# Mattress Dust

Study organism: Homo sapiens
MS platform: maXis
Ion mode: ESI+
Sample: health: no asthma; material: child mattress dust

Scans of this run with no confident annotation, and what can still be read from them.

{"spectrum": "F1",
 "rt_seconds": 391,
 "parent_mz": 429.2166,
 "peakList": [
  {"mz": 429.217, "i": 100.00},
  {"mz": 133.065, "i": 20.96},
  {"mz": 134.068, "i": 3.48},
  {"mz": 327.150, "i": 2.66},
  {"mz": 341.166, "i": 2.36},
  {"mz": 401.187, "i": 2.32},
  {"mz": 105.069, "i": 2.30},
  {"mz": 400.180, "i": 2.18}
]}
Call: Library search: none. Candidate ion formulas, none certain: C27H29N2O3+, score 0.25. Precursor loses C2H4 to 401.187.

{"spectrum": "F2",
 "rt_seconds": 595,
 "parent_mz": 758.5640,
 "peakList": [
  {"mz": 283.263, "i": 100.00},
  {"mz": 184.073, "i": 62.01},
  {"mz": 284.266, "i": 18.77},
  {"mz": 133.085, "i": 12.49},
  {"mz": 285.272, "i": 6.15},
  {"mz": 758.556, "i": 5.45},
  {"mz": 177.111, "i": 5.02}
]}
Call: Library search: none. Candidate ion formulas, none certain: C42H81NO8P+, score 0.15.

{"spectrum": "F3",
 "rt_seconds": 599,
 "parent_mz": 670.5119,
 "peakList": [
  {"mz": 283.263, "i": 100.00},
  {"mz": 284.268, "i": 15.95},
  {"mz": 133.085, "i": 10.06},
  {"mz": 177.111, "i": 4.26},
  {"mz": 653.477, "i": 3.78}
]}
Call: Likely CCCCCCCCCCCCCCCC(=O)OCCOCCOCCOCCOCCOCCOCCOCCOCCO or a close isomer (C34H68O11, [M+NH4]+). Estimated probability 0.71.
Chance of each structure for C34H68O11 [M+NH4]+: CCCCCCCCCCCCCCCC(=O)OCCOCCOCCOCCOCCOCCOCCOCCOCCO, p=0.71; not listed, p=0.29

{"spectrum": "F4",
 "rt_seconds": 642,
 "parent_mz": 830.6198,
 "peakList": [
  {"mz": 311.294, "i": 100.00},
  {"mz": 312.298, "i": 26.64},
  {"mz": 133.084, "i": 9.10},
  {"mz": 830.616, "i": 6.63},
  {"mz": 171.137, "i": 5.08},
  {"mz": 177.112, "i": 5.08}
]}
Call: Likely CCCCCCCCCCCCCCCCCC(=O)OCCOCCOCCOCCOCCOCCOCCOCCOCCOCCOCCOCCO or a close isomer (C42H84O14, [M+NH4]+). Class: Fatty Acyls. Estimated probability 0.71.
Chance of each structure for C42H84O14 [M+NH4]+: CCCCCCCCCCCCCCCCCC(=O)OCCOCCOCCOCCOCCOCCOCCOCCOCCOCCOCCOCCO, p=0.71; not listed, p=0.29
